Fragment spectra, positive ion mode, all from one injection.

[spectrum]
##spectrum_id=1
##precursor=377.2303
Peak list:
377.2298   999 "precursor";
323.1986   884 "C17H27N2O4+ (3 H2O lost)";
200.1322   767;
359.2198   359 "C17H31N2O6+ (H2O lost)";
86.0964   331 "C5H12N+";
215.1412   290 "C10H19N2O3+";
341.2089   288 "C17H29N2O5+ (2 H2O lost)";
164.1091   251 "C10H14NO+";
218.1439   218;
324.2009   184;
116.0705   159 "C5H10NO2+";
182.1196   155 "C10H16NO2+";
166.1237   153 "C10H16NO+";
342.2173   130;
228.1319   121;
360.1602   107;
360.2263   106;
210.1163   97
Assignment: C17H33N2O7+; most likely C17H32N2O7 as [M+H]+. No structure assigned. This scan alone may not settle the call. tR 2.2 min.

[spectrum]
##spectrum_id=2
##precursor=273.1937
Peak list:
273.1948   999 "precursor";
160.1103   329 "C6H14N3O2+";
168.1413   220 "C10H18NO+";
214.1461   193 "C11H20NO3+ (CH5N3 lost)";
86.0958   182 "C5H12N+";
147.1087   113;
256.1748   89;
215.1416   78 "C10H19N2O3+ (C2H6N2 lost)";
161.1131   77;
116.0689   72;
261.1580   72;
129.1045   67 "C6H13N2O+";
120.0828   66 "C8H10N+";
143.1237   65;
175.1221   63;
198.1290   61;
130.0861   56;
133.0687   56
Assignment: C12H25N4O3+; most likely C12H24N4O3 as [M+H]+. No structure assigned. This scan alone may not settle the call. tR 2.2 min.
Ranked candidates for C12H24N4O3 [M+H]+: CCC(C)C(NC(=O)CCCCNC(=N)N)C(=O)O (in silico): 11%; CC(C)CC(NC(=O)CCCCNC(=N)N)C(=O)O (in silico): 7%; not listed: 82%

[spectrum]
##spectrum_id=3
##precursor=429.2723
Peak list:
429.2717   999 "precursor";
217.1219   222;
116.0714   160 "C5H10NO2+";
86.0969   148 "C5H12N+";
195.1505   145 "C11H19N2O+";
314.2061   138;
203.1066   130;
215.1416   130 "C10H19N2O3+";
427.2505   108;
213.1633   107;
150.0794   90;
183.1532   85;
295.1133   84;
368.2206   77 "C18H30N3O5+ (C2H7NO lost)";
427.1855   73;
129.1051   69 "C6H13N2O+";
167.1580   62;
120.0809   61 "C8H10N+"
Assignment: Ion formula C20H37N4O6+; adduct and structure open. Likely class: Polypeptides. This scan alone may not settle the call. tR 2.3 min.

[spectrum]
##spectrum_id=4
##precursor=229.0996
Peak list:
229.0996   999 "precursor";
183.0934   798 "C12H11N2+ (CH2O2 lost)";
184.0988   115;
188.0761   59;
86.0974   47;
182.0863   46;
116.0691   34
Assignment: Tentative composition C13H13N2O2+. tR 2.3 min.
Ranked candidates for C13H12N2O2 [M+H]+: CC1=NC(C(=O)O)Cc2c1[nH]c1ccccc21: 31%; not listed: 69%

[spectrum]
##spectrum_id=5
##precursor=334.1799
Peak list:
201.1250   999 "C9H17N2O3+";
120.0819   820 "C8H10N+";
215.1400   691 "C10H19N2O3+";
86.0962   635 "C5H12N+";
233.1536   523;
261.1621   386 "C15H21N2O2+ (C2H3NO2 lost)";
334.1785   378 "precursor";
187.1445   373 "C9H19N2O2+";
173.1308   370 "C8H17N2O2+";
332.2199   334;
219.1338   290 "C9H19N2O4+";
185.1306   262 "C9H17N2O2+";
116.0713   250 "C5H10NO2+";
132.1015   180 "C6H14NO2+";
157.1348   164 "C8H17N2O+";
314.1692   150;
202.1248   130 "C13H16NO+";
84.0447   128 "C4H6NO+"
Assignment: Tentative composition C17H24N3O4+. This scan alone may not settle the call. tR 2.3 min.
Ranked candidates for C17H23N3O4 [M+H]+: Ala-Pro-Phe, CC(N)C(=O)N1CCCC1C(=O)NC(Cc1ccccc1)C(=O)O: 8%; Pro-Ala-Phe, CC(NC(=O)C1CCCN1)C(=O)NC(Cc1ccccc1)C(=O)O: 4%; Ala-Phe-Pro, CC(N)C(=O)NC(Cc1ccccc1)C(=O)N1CCCC1C(=O)O: 4%; not listed: 84%

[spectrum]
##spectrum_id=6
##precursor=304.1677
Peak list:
159.0931   999 "C10H11N2+";
304.1671   826 "precursor";
205.0997   502 "C11H13N2O2+ (C5H9NO lost)";
188.0723   434 "C11H10NO2+";
132.0823   377 "C9H10N+";
144.0820   374 "C10H10N+";
287.1387   352 "C16H19N2O3+ (NH3 lost)";
86.0953   339 "C5H12N+";
146.0623   220 "C9H8NO+";
143.1208   192 "C7H15N2O+";
171.1198   162 "C13H15+";
197.1331   152 "C15H17+";
206.1051   146;
142.0652   145 "C10H8N+";
110.0725   140 "C5H8N3+";
302.2024   137;
117.0595   134;
157.1390   134
Assignment: Likely Val-trp, CC(C)C(N)C(=O)NC(Cc1c[nH]c2ccccc12)C(=O)O or a close isomer (C16H21N3O3, [M+H]+). tR 2.4 min.
Ranked candidates for C16H21N3O3 [M+H]+: tryptophylvaline, CC(C)C(NC(=O)C(N)Cc1c[nH]c2ccccc12)C(=O)O: 11%; Val-trp, CC(C)C(N)C(=O)NC(Cc1c[nH]c2ccccc12)C(=O)O: 10%; not listed: 79%

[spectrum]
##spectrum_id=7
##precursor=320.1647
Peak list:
120.0828   999 "C8H10N+";
177.1035   757 "C10H13N2O+";
320.1672   617;
116.0709   589 "C5H10NO2+";
205.0972   432 "C11H13N2O2+";
86.0968   418 "C5H12N+";
161.0775   352;
189.0690   314 "C10H9N2O2+";
129.1047   306 "C6H13N2O+";
263.1466   246;
110.0731   225 "C5H8N3+";
229.1581   201;
118.0871   182 "C5H12NO2+";
133.1031   182 "C10H13+";
173.1297   182 "C8H17N2O2+";
187.1079   174 "C8H15N2O3+";
131.0504   165 "C9H7O+";
143.1183   163 "C7H15N2O+"
Assignment: C16H22N3O4+; most likely C16H21N3O4 as [M+H]+. No structure assigned. This scan alone may not settle the call. tR 2.4 min.
Ranked candidates for C16H21N3O4 [M+H]+: Gly-Phe-Pro, NCC(=O)NC(Cc1ccccc1)C(=O)N1CCCC1C(=O)O: 8%; Gly-Pro-Phe, NCC(=O)N1CCCC1C(=O)NC(Cc1ccccc1)C(=O)O: 8%; not listed: 84%

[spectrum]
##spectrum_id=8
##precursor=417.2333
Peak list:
415.2566   999;
173.0948   925 "C7H13N2O3+";
270.1454   501 "C12H20N3O4+";
86.0957   490 "C5H12N+";
116.0703   487;
215.1432   348;
217.1362   343 "C13H17N2O+";
171.1144   320 "C8H15N2O2+";
187.0735   297 "C7H11N2O4+";
231.1726   294 "C11H23N2O3+";
302.1559   287 "C16H20N3O3+";
120.0812   280 "C8H10N+";
339.2259   272;
143.1185   256 "C7H15N2O+";
147.1149   222 "C6H15N2O2+";
228.1406   215 "C15H18NO+";
245.1281   201 "C9H17N4O4+";
201.1274   188
Assignment: Tentative composition C18H33N4O7+. This scan alone may not settle the call. tR 2.4 min.

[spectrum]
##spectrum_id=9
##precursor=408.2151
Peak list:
261.1612   999 "C15H21N2O2+";
120.0812   971 "C8H10N+";
408.2162   692 "precursor";
86.0968   667 "C5H12N+";
371.2187   661;
230.1394   618 "C11H20NO4+";
233.1696   506;
323.1995   441 "C17H27N2O4+ (C3H3NO2 lost)";
389.2299   379;
406.2220   325;
322.1446   288;
121.0863   278;
136.0768   237 "C8H10NO+";
148.0624   216 "C5H10NO4+";
132.1037   194 "C6H14NO2+";
188.0849   185;
84.0825   170 "C5H10N+";
262.1665   163
Assignment: C20H30N3O6+; most likely C20H29N3O6 as [M+H]+. No structure assigned. This scan alone may not settle the call. tR 2.4 min.

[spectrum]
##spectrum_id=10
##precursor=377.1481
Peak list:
377.1483   999 "precursor";
243.0894   240;
86.0959   63 "C5H12N+";
323.1997   53;
172.0899   49;
341.2071   49;
359.2189   34;
375.2145   32;
120.0814   32 "C8H10N+";
216.0803   32;
246.0923   32;
200.0846   28 "C11H10N3O+";
198.0674   27 "C11H8N3O+";
244.0948   25;
262.1278   24;
200.1343   21;
261.1665   20;
166.1235   20 "C10H16NO+"
Assignment: [M+H]+ of C17H20N4O6, probably Riboflavin, Cc1cc2nc3c(=O)[nH]c(=O)nc-3n(CC(O)C(O)C(O)CO)c2cc1C. tR 2.4 min.
Ranked candidates for C17H20N4O6 [M+H]+: Riboflavin, Cc1cc2nc3c(=O)[nH]c(=O)nc-3n(CC(O)C(O)C(O)CO)c2cc1C: 77%; Cc1cc2nc(-c3nnco3)c(=O)n(CC(O)C(O)C(O)CO)c2cc1C: 5%; Cc1cc2nc3[nH]c(=O)n(CC(O)C(O)C(O)CO)c(=O)c3nc2cc1C: 5%; not listed: 13%

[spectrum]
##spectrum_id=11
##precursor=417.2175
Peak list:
417.2163   999 "precursor";
173.0941   547 "C7H13N2O3+";
270.1479   358;
120.0814   277 "C8H10N+";
86.0964   232 "C5H12N+";
245.1316   224;
116.0721   176 "C5H10NO2+";
217.1348   175 "C13H17N2O+";
302.1534   123 "C16H20N3O3+";
415.2549   120;
155.0829   101 "C7H11N2O2+";
129.1028   97 "C6H13N2O+";
201.1265   74 "C9H17N2O3+";
215.1422   71 "C10H19N2O3+";
127.0898   70;
300.1561   62 "C13H22N3O5+";
415.2211   58;
271.1499   57
Assignment: Likely NC(Cc1ccccc1)C(=O)N1CCCC1C(=O)NCC(=O)N1CCCC1C(=O)O or a close isomer (C21H28N4O5, [M+H]+). tR 2.4 min.
Ranked candidates for C21H28N4O5 [M+H]+: NC(Cc1ccccc1)C(=O)N1CCCC1C(=O)NCC(=O)N1CCCC1C(=O)O: 70%; not listed: 30%

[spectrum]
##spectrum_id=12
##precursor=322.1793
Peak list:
322.1806   999 "precursor";
120.0828   496 "C8H10N+";
86.0956   442 "C5H12N+";
116.0719   379 "C5H10NO2+";
177.1036   334 "C10H13N2O+";
166.0883   271 "C9H12NO2+";
294.1820   220 "C15H24N3O3+ (CO lost)";
205.0998   204 "C11H13N2O2+";
320.1589   176;
136.0762   128 "C8H10NO+";
303.1385   128;
110.0717   122 "C5H8N3+";
129.1024   121 "C6H13N2O+";
161.0782   117;
223.1105   113 "C11H15N2O3+ (C5H9NO lost)";
226.1471   93 "C12H20NO3+ (C4H4N2O lost)";
197.1297   91 "C10H17N2O2+";
160.1246   88
Assignment: Tentative composition C16H24N3O4+. This scan alone may not settle the call. tR 2.4 min.

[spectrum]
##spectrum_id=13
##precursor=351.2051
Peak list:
123.0575   999 "C6H7N2O+";
236.1423   735 "C12H18N3O2+";
351.2043   672 "precursor";
120.0826   372 "C8H10N+";
233.1683   307 "C14H21N2O+";
261.1632   302 "C15H21N2O2+ (C2H6N2O2 lost)";
86.0968   228 "C5H12N+";
116.0711   212 "C5H10NO2+";
136.0770   210 "C8H10NO+";
187.1100   181 "C8H15N2O3+";
237.1424   156 "C16H17N2+";
193.0999   133 "C10H13N2O2+";
208.1476   115;
203.1412   101 "C9H19N2O3+";
207.1190   94;
132.1051   82;
221.0943   81 "C11H13N2O3+";
159.1124   79 "C7H15N2O2+"
Assignment: C17H27N4O4+; most likely C17H26N4O4 as [M+H]+. No structure assigned. This scan alone may not settle the call. tR 2.4 min.

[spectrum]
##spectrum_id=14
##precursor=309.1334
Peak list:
136.0638   999 "C5H6N5+";
162.0434   720 "C6H4N5O+";
309.1360   614 "precursor";
86.0965   507 "C5H12N+";
148.0982   350 "C6H14NO3+";
116.0712   307 "C5H10NO2+";
132.1053   233;
120.0832   215 "C8H10N+";
147.1170   210;
130.0928   183;
265.2570   172;
201.1251   165;
244.1299   157;
265.1293   157;
247.2547   145;
289.1331   145;
183.1136   140 "C9H15N2O2+";
159.0823   137
Assignment: Tentative composition C12H17N6O4+. This scan alone may not settle the call. tR 2.5 min.

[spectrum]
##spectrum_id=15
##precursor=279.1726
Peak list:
120.0819   999 "C8H10N+";
279.1728   416 "precursor";
121.0859   131;
86.0977   120 "C5H12N+";
233.1690   119 "C14H21N2O+ (CH2O2 lost)";
132.1050   48
Assignment: Tentatively H-Phe-Leu-OH, CC(C)CC(NC(=O)C(N)Cc1ccccc1)C(=O)O or a related isomer (C15H22N2O3, [M+H]+). tR 2.5 min.

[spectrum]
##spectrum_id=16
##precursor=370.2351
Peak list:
370.2353   999 "precursor";
156.0791   133 "C6H10N3O2+";
324.2306   96 "C17H30N3O3+ (CH2O2 lost)";
86.0958   75 "C5H12N+";
110.0725   69 "C5H8N3+";
116.0717   66 "C5H10NO2+";
215.1446   39 "C15H19O+";
242.1496   27 "C11H20N3O3+";
120.0842   27;
368.2327   26;
368.1932   26;
132.1048   25 "C6H14NO2+";
213.1275   25;
189.1252   24 "C8H17N2O3+";
325.2336   23;
159.0941   21 "C10H11N2+";
164.0754   20;
197.1272   20
Assignment: Tentative composition C18H32N3O5+. This scan alone may not settle the call. tR 2.5 min.

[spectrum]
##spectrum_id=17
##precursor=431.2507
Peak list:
431.2519   999 "precursor";
229.1579   611;
86.0971   562 "C5H12N+";
243.1363   371 "C11H19N2O4+";
215.1411   342 "C10H19N2O3+";
116.0721   334 "C5H10NO2+";
143.1204   227 "C7H15N2O+";
187.1103   211 "C8H15N2O3+";
429.2643   207;
229.1227   199;
141.1035   187 "C7H13N2O+";
120.0818   178 "C8H10N+";
429.2303   168;
314.1623   163 "C15H24NO6+";
201.1243   162 "C9H17N2O3+";
203.1433   162;
247.1360   160;
300.1670   155
Assignment: C19H35N4O7+; most likely C19H34N4O7 as [M+H]+. No structure assigned. This scan alone may not settle the call. tR 2.5 min.

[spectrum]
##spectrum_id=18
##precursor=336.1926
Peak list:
334.2615   999;
86.0970   655 "C5H12N+";
143.1180   552 "C7H15N2O+";
120.0817   489 "C8H10N+";
166.0899   417;
116.0707   405 "C5H10NO2+";
159.0915   357 "C10H11N2+";
171.1122   350 "C8H15N2O2+";
336.1950   261 "precursor";
175.0896   233 "C10H11N2O+";
191.1210   188 "C11H15N2O+";
110.0721   183 "C5H8N3+";
130.0868   168 "C6H12NO2+";
129.1057   154;
318.1393   146;
139.0561   143 "C11H7+";
219.1187   141;
265.1560   138 "C14H21N2O3+ (C3H5NO lost)"
Assignment: Tentative composition C17H26N3O4+. tR 2.5 min.
Ranked candidates for C17H25N3O4 [M+H]+: Gly-Leu-Phe, CC(C)CC(NC(=O)CN)C(=O)NC(Cc1ccccc1)C(=O)O: 21%; Leu-Gly-Phe, CC(C)CC(N)C(=O)NCC(=O)NC(Cc1ccccc1)C(=O)O: 8%; Gly-Ile-Phe, CCC(C)C(NC(=O)CN)C(=O)NC(Cc1ccccc1)C(=O)O: 6%; Ile-Gly-Phe, CCC(C)C(N)C(=O)NCC(=O)NC(Cc1ccccc1)C(=O)O: 4%; not listed: 61%

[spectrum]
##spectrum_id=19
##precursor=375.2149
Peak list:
375.2132   999 "precursor";
246.1348   819 "C11H20NO5+";
200.1312   498 "C10H18NO3+";
140.1086   487 "C8H14NO+";
239.1782   460 "C13H23N2O2+";
132.1026   373 "C6H14NO2+";
86.0966   332 "C5H12N+";
197.1313   310 "C10H17N2O2+";
215.1431   250;
373.2478   239;
244.1216   192 "C11H18NO5+";
355.2383   184;
243.1368   165 "C11H19N2O4+";
120.0810   160 "C8H10N+";
356.2182   155;
116.0747   146;
218.1439   126;
130.0865   118 "C6H12NO2+"
Assignment: Tentative composition C17H31N2O7+. This scan alone may not settle the call. tR 2.6 min.

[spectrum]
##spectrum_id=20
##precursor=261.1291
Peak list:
261.1273   999 "precursor";
86.0966   296 "C5H12N+";
132.1039   242 "C6H14NO2+";
172.0850   183;
158.1156   125;
110.0667   122;
120.0773   92;
102.0398   90 "C4H8NS+";
215.1234   87 "C10H19N2OS+ (CH2O2 lost)";
129.1037   85 "C6H13N2O+";
138.0330   80;
212.8122   73;
138.0843   64;
117.0711   63 "C9H9+";
129.0697   63 "C10H9+";
177.1166   63;
187.1233   63;
229.7676   63
Assignment: Tentative composition C11H21N2O3S+. This scan alone may not settle the call. tR 2.6 min.

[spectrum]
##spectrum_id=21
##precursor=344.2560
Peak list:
227.1771   999 "C12H23N2O2+";
86.0969   859 "C5H12N+";
229.1580   857;
187.1454   591 "C9H19N2O2+";
215.1422   567 "C10H19N2O3+";
199.1818   534 "C11H23N2O+";
342.2399   501;
344.2566   348 "precursor";
116.0715   254 "C5H10NO2+";
342.1994   217;
228.1794   155;
200.1860   131;
233.1543   126;
342.1606   110;
231.1735   105 "C11H23N2O3+";
199.1455   103 "C10H19N2O2+";
227.1433   77;
162.0927   72 "C10H12NO+"
Assignment: Tentatively Leu-Ile-Val, CCC(C)C(NC(=O)C(N)CC(C)C)C(=O)NC(C(=O)O)C(C)C or a related isomer (C17H33N3O4, [M+H]+). tR 2.6 min.

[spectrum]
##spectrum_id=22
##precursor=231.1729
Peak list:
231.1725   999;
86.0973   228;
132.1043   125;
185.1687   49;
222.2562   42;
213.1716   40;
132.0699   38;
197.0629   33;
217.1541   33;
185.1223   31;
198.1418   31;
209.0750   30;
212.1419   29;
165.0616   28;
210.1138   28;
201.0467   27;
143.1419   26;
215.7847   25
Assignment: Ion formula C11H23N2O3+; adduct and structure open. This scan alone may not settle the call. tR 2.6 min.

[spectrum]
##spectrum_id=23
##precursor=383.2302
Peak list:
155.0834   999 "C7H11N2O2+";
268.1670   811 "C13H22N3O3+";
215.1418   542 "C10H19N2O3+";
86.0965   503 "C5H12N+";
383.2290   444 "precursor";
127.0874   422 "C6H11N2O+";
116.0733   290 "C5H10NO2+";
240.1733   275 "C12H22N3O2+";
120.0825   231 "C8H10N+";
129.1017   198 "C6H13N2O+";
143.1183   154 "C7H15N2O+";
381.2433   139;
173.0752   132;
229.1600   114 "C16H21O+";
215.1077   110;
269.1696   105;
156.0830   96 "C11H10N+";
223.1579   96
Assignment: C18H31N4O5+; most likely C18H30N4O5 as [M+H]+. No structure assigned. tR 2.6 min.

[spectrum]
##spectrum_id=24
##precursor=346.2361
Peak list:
215.1414   999 "C10H19N2O3+";
187.1460   914 "C9H19N2O2+";
86.0963   579 "C5H12N+";
346.2353   406 "precursor";
233.1538   216;
227.1774   183 "C12H23N2O2+";
344.2563   149;
199.1836   129 "C11H23N2O+";
216.1431   122;
84.0809   92 "C5H10N+";
231.1757   87;
344.2139   66;
245.1863   62 "C12H25N2O3+";
188.1506   59;
101.0716   55 "C4H9N2O+";
344.7172   54;
132.1033   51 "C6H14NO2+";
228.1822   51
Assignment: Tentatively Ile-Thr-Leu, CCC(C)C(N)C(=O)NC(C(=O)NC(CC(C)C)C(=O)O)C(C)O or a related isomer (C16H31N3O5, [M+H]+). tR 2.7 min.

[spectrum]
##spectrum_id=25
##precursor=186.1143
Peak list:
186.1147   999 "precursor";
126.0921   257 "C7H12NO+ (C2H4O2 lost)";
140.1077   156 "C8H14NO+ (CH2O2 lost)";
114.0587   47;
157.0999   46;
100.0761   36 "C5H10NO+ (C4H6O2 lost)";
84.0861   32;
98.0609   31 "C5H8NO+ (C4H8O2 lost)";
162.9928   30;
130.0486   27;
163.9640   27;
102.0947   25;
127.0906   24;
112.1118   23 "C7H14N+ (C2H2O3 lost)";
140.0583   23;
162.0184   23;
168.1113   23;
110.0717   22
Assignment: Tentative composition C9H16NO3+. tR 2.7 min.

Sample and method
Organism: Mus musculus
Instrument: maXis
Preparation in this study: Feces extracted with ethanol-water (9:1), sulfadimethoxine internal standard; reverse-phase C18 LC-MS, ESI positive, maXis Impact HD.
This injection: strain: C57Bl/6; genotype: Cd8a knockout; material: feces; time: 11 months; treatment: high-fat diet; method: reverse phase C18, ESI positive, maXis Impact HD; antibiotics: none; health: NASH, HCC, CD8KO; extract: ethanol-water (9:1)
Title: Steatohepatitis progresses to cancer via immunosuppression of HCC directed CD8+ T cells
